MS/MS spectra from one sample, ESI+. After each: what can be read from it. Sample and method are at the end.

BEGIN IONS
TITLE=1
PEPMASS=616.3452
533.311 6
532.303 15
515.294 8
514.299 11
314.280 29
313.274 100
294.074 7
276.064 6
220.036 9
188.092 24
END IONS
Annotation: Tentative composition C27H55NO12P+. Class: Glycerophospholipids. RT 379 s.
Possible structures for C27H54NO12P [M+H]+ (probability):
- CCCCCCCCCCCCCCCC(=O)OC(CO)COP(=O)(O)OCCNCC1(O)OCC(O)C(O)C1O 9%
- CCCCCCCCCCCCCCCC(=O)OCC(O)COP(=O)(O)OCCNCC1(O)OCC(O)C(O)C1O 6%
- none of these 85%
Assigned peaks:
- 188.092: C8H14NO4+
- 220.036: C7H11NO5P+
- 294.074: C10H17NO7P+
- 313.274: C19H37O3+
- 514.299: C26H44NO9+ (CH11O3P lost)
- 532.303: C26H47NO8P+ (CH8O4 lost)

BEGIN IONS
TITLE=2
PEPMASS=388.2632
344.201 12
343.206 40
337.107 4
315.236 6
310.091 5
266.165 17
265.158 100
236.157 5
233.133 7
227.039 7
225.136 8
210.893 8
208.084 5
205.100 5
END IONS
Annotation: Ion C27H34NO+, likely [M+H]+ of C27H33NO; structure open. RT 358 s.
Possible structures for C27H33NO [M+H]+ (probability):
- CN(C)Cc1cc(C(C)(C)c2ccccc2)cc(C(C)(C)c2ccccc2)c1O (in silico) 16%
- CN(C)Cc1cc(C(C)(C)c2ccccc2)c(O)c(C(C)(C)c2ccccc2)c1 (in silico) 4%
- none of these 80%
Assigned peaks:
- 205.100: C16H13+ (C11H21NO lost)
- 233.133: C18H17+ (C9H17NO lost)
- 265.158: C19H21O+ (C8H13N lost)
- 266.165: C19H22O+•
- 343.206: C25H27O+ (C2H7N lost)
- 344.201: C24H26NO+ (C3H8 lost)

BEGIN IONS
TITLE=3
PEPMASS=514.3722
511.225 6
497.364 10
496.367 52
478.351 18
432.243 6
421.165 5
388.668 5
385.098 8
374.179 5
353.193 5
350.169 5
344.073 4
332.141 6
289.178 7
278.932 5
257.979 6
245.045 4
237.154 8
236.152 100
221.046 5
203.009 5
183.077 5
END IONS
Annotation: Tentative composition C28H52NO7+. This scan alone may not settle the call. Much of the strong signal is not assigned to this ion. RT 324 s.

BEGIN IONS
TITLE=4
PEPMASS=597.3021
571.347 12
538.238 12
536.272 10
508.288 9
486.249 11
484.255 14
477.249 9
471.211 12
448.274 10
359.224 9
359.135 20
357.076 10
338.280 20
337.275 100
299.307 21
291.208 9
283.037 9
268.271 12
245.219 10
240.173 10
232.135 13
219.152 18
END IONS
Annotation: Tentative composition C27H50O12P+. This scan alone may not settle the call. RT 358 s.

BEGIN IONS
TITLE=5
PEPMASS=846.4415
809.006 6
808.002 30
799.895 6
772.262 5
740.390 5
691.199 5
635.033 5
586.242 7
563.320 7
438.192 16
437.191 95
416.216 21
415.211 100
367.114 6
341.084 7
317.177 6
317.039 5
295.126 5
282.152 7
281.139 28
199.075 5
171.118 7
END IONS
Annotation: Tentative composition C48H64NO12+. Another ion of the same compound would help confirm this. RT 350 s.
Assigned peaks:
- 171.118: C13H15+
- 199.075: C13H11O2+
- 281.139: C15H21O5+
- 415.211: C24H31O6+
- 437.191: C33H25O+
- 563.320: C31H47O9+
- 586.242: C34H36NO8+

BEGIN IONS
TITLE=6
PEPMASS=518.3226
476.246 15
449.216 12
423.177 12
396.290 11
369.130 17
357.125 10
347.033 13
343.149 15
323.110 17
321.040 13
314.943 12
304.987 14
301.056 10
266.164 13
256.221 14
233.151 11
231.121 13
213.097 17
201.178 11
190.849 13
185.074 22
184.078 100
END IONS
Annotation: The ion is C26H49NO7P+. This scan alone may not settle the call. Much of the strong signal is not assigned to this ion. RT 357 s.

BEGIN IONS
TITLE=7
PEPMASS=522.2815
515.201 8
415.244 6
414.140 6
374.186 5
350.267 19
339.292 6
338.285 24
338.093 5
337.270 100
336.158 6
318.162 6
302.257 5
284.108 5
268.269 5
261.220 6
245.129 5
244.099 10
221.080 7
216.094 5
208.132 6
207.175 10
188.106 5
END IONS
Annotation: The ion is C24H45NO9P+. This scan alone may not settle the call. RT 370 s.

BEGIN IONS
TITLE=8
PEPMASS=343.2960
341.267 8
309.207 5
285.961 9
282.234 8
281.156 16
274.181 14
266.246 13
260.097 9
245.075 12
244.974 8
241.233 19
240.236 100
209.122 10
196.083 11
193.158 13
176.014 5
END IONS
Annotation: Tentative composition C19H39N2O3+. Much of the strong signal is not assigned to this ion. RT 315 s.

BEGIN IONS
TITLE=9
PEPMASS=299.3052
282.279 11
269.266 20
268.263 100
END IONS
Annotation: [M+H]+ of C18H38N2O; a weak lead is N-[3-(methylamino)propyl]tetradecanamide, CCCCCCCCCCCCCC(=O)NCCCNC or something close to it. RT 358 s.
Possible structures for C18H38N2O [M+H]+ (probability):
- N-[3-(methylamino)propyl]tetradecanamide, CCCCCCCCCCCCCC(=O)NCCCNC 50%
- none of these 50%
Assigned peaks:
- 268.263: C17H34NO+ (CH5N lost)
- 282.279: C18H36NO+ (NH3 lost)

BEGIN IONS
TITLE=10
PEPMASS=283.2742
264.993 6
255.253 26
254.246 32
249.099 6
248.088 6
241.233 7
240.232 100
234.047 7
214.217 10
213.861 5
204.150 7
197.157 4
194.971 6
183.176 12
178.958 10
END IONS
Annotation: Tentative composition C17H35N2O+. This scan alone may not settle the call. RT 327 s.
Assigned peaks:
- 214.217: C13H28NO+ (C4H7N lost)
- 240.232: C15H30NO+ (C2H5N lost)
- 254.246: C16H32NO+ (CH3N lost)

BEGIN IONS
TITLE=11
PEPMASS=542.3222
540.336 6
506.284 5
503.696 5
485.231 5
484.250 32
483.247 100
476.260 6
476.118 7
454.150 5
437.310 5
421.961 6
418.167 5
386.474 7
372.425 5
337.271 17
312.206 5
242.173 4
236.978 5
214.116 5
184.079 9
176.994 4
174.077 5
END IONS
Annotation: Ion C26H50NNaO7P+, likely [M+Na]+ of C26H50NO7P; structure open. Class: Glycerophospholipids. This scan alone may not settle the call. RT 380 s.
Assigned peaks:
- 174.077: C7H12NO4+
- 242.173: C11H25NNaO3+
- 337.271: C19H38NaO3+
- 483.247: C23H41NaO7P+ (C3H9N lost)

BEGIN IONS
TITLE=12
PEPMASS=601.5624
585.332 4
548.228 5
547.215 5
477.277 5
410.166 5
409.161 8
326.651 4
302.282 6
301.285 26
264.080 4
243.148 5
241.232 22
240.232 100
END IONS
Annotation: Tentative composition C34H73N4O4+. This scan alone may not settle the call. RT 323 s.
Possible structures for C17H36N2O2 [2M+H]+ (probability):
- lauramidopropyl dimethylamine oxide, CCCCCCCCCCCC(=O)NCCC[N+](C)(C)[O-] 30%
- none of these 70%
Assigned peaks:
- 240.232: C15H30NO+
- 301.285: C17H37N2O2+

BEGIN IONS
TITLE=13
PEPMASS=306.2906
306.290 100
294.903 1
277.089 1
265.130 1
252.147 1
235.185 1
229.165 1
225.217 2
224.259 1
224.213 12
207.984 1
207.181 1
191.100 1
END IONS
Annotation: The ion is C19H36N3+. This scan alone may not settle the call. RT 354 s.
Assigned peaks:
- 224.213: C13H26N3+ (C6H10 lost)
- 306.290: C19H36N3+ (precursor)

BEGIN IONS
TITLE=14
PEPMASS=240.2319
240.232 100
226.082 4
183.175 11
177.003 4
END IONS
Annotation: Tentative composition C15H30NO+. RT 321 s.

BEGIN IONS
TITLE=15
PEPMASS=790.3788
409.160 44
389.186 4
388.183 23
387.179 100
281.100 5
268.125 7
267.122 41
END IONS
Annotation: Tentative composition C44H56NO12+. Another ion of the same compound would help confirm this. RT 321 s.
Assigned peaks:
- 267.122: C14H19O5+
- 387.179: C22H27O6+
- 409.160: C31H21O+

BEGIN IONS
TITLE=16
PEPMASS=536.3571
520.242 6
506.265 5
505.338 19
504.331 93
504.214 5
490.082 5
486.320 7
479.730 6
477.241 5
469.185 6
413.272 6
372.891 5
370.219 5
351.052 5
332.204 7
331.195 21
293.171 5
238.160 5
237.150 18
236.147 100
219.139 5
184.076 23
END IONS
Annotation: Tentative composition C30H50NO7+. This scan alone may not settle the call. RT 312 s.

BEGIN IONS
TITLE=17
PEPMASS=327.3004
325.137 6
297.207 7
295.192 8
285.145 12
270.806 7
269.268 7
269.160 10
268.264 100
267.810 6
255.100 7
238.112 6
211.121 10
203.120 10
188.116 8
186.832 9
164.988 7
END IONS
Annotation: Tentative composition C19H39N2O2+. RT 376 s.
Assigned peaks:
- 268.264: C17H34NO+ (C2H5NO lost)

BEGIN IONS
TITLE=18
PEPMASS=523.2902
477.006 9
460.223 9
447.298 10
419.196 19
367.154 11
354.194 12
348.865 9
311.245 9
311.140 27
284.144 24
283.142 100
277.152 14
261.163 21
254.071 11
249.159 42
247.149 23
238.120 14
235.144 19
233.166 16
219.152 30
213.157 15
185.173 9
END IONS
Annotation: Tentative composition C29H39N4O5+. This scan alone may not settle the call. RT 334 s.
Assigned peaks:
- 235.144: C13H19N2O2+
- 238.120: C13H18O4+•
- 249.159: C14H21N2O2+
- 261.163: C20H21+
- 283.142: C14H21NO5+•
- 311.140: C18H19N2O3+
- 354.194: C21H26N2O3+•
- 367.154: C22H23O5+ (C7H16N4 lost)
- 419.196: C25H27N2O4+ (C4H12N2O lost)
- 460.223: C27H30N3O4+ (C2H9NO lost)

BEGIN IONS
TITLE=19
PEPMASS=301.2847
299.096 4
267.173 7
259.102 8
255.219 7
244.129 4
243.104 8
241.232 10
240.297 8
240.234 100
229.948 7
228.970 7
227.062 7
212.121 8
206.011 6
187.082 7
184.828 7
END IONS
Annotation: Tentative composition C17H37N2O2+. This scan alone may not settle the call. RT 336 s.

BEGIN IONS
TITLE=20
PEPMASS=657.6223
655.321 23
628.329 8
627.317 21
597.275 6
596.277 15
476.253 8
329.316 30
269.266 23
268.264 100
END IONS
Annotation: Tentative composition C38H81N4O4+. Another ion of the same compound would help confirm this. RT 361 s.
Assigned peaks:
- 268.264: C17H34NO+
- 329.316: C19H41N2O2+

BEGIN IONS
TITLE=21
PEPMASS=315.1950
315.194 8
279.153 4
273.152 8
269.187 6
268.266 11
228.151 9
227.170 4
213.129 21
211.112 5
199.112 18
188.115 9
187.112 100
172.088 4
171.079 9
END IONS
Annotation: [M+H]+ of C20H26O3; a weak lead is CC(C)c1ccc2c(c1)C(=O)CC1C(C)(C(=O)O)CCCC21C or something close to it. Class: Prenol lipids. RT 379 s.
Possible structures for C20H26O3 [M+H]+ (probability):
- CC(C)c1ccc2c(c1)C(=O)CC1C(C)(C(=O)O)CCCC21C 43%
- none of these 57%
Assigned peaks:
- 171.079: C12H11O+ (C8H16O2 lost)
- 187.112: C13H15O+ (C7H12O2 lost)
- 199.112: C14H15O+ (C6H12O2 lost)
- 211.112: C15H15O+ (C5H12O2 lost)
- 315.194: C20H27O3+ (precursor)

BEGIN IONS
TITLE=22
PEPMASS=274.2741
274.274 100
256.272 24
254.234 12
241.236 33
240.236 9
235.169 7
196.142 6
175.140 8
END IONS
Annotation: Tentative composition C16H36NO2+. RT 322 s.

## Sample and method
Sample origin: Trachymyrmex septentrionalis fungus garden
Mass spectrometer: maXis
Study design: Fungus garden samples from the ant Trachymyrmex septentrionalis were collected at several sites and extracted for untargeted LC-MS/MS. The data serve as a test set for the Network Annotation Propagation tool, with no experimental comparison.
Method: C18 reversed phase, ESI, maXis Q-TOF
Extract: dichloromethane/methanol
Material: fungus garden
Project: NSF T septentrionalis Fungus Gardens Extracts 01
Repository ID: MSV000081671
